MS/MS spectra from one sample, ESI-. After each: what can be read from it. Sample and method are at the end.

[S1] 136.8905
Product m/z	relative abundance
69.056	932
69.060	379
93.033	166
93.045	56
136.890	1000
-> Likely inorganic or metal-containing ion. This scan alone may not settle the call. (p = 0.78). RT = 9.2 min Energy setting: 21.5.

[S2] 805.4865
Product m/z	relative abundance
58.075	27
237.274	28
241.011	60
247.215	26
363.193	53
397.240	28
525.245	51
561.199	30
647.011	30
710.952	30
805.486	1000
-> Ion C41H74O13P-, likely [M-H]- of C41H75O13P; structure open. RT = 10.0 min Energy setting: 21.5.

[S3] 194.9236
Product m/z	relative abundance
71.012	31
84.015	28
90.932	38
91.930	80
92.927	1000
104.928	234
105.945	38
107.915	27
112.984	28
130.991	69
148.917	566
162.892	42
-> Likely inorganic or metal-containing ion. (p = 0.80). RT = 9.3 min Energy setting: 21.5.

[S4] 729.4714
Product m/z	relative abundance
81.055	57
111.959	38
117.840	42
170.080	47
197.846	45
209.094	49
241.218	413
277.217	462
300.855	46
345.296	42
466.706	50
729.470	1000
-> Best ion formula, uncertain: C39H70O10P-. RT = 10.0 min Energy setting: 21.5.
Peaks:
- 209.094 C8H18O4P-
- 241.218 C15H29O2-
- 277.217 C18H29O2-
- 729.470 precursor

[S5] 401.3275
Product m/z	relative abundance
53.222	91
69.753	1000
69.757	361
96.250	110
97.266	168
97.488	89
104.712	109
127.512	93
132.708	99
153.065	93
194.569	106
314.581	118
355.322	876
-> Composition C23H45O5-; not identified further. This scan alone may not settle the call. Much of the strong signal is not assigned to this ion. RT = 9.9 min Energy setting: 21.5.

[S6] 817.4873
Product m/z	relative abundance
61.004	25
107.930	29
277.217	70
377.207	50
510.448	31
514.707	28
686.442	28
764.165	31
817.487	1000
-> Tentatively the lipid PI 33:3 (C42H75O13P, [M-H]-). RT = 9.3 min Energy setting: 21.5.

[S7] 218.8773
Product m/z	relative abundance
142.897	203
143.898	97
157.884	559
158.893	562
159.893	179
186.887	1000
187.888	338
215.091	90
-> Likely inorganic or metal-containing ion. (p = 0.80). RT = 9.6 min Energy setting: 21.5.

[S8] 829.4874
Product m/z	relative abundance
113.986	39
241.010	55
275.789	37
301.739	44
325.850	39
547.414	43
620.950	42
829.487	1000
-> Best ion formula, uncertain: C43H74O13P-. RT = 9.5 min Energy setting: 21.5.

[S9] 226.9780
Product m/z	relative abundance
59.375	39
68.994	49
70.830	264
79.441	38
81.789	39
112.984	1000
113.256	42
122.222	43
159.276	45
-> Likely inorganic or metal-containing ion. This scan alone may not settle the call. (p = 0.78). RT = 9.6 min Energy setting: 21.5.

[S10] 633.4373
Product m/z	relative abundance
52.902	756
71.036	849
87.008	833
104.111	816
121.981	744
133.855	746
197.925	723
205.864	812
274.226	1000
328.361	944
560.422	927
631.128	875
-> Best ion formula, uncertain: C37H61O8-. This scan alone may not settle the call. Much of the strong signal is not assigned to this ion. RT = 9.4 min Energy setting: 21.5.

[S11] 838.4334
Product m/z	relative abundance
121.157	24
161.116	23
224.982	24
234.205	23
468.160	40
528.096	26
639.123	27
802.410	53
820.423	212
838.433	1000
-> Reads as salt cluster ion (H5O3Cl13Na11K2-). (p = 0.51). RT = 9.7 min Energy setting: 21.5.

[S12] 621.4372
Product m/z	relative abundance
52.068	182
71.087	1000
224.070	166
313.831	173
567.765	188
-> Best ion formula, uncertain: C36H61O8-. (p = 0.77). RT = 9.8 min Energy setting: 21.5.
Peaks:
- 71.087 C5H11-
Ranked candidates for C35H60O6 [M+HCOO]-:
- Daucosterol, CCC(CCC(C)C1CCC2C3CC=C4CC(OC5OC(CO)C(O)C(O)C5O)CCC4(C)C3CCC12C)C(C)C 0.41
- other 0.59

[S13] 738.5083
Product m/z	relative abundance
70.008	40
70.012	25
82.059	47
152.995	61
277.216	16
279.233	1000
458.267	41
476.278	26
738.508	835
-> Ion C41H73NO8P-, likely [M-H]- of C41H74NO8P; structure open. Class: Glycerophospholipids. (p = 0.99). RT = 9.6 min Energy setting: 21.5.
Peaks:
- 152.995 C3H6O5P-
- 279.233 C18H31O2-
- 458.267 C23H41NO6P-
- 738.508 precursor
Ranked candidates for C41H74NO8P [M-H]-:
- LNAPE 18:2/N-18:2, CCCCCC=CCC=CCCCCCCCC(=O)NCCOP(=O)(O)OCC(O)COC(=O)CCCCCCCC=CCC=CCCCCC 0.30
- other 0.70

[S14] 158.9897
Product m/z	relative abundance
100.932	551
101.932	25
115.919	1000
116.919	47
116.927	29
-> Likely inorganic or metal-containing ion. (p = 0.80) The spectrum may be mixed. RT = 9.2 min Energy setting: 21.5.

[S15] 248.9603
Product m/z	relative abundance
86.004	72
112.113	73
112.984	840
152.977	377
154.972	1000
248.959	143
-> Likely inorganic or metal-containing ion. (p = 0.80). RT = 9.3 min Energy setting: 21.5.

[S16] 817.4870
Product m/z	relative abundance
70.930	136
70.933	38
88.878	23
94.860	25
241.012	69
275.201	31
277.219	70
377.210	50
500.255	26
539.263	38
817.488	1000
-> Best ion formula, uncertain: C42H74O13P-. RT = 9.8 min Energy setting: 21.5.

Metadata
Organism: Solanum lycopersicum
Mass spectrometer: Thermo Q Exactive Plus Orbitrap
Preparation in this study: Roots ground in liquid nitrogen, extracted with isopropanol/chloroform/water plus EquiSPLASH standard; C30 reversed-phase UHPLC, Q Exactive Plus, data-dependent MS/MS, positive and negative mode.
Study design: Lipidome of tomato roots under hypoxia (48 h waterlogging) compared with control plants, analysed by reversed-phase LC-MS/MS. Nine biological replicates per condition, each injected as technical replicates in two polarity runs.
Method: C30 reversed phase, negative mode
Strain: Moneymaker
Extract: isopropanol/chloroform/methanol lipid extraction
Treatment: hypoxia (48 h waterlogging)
Material: roots
Title: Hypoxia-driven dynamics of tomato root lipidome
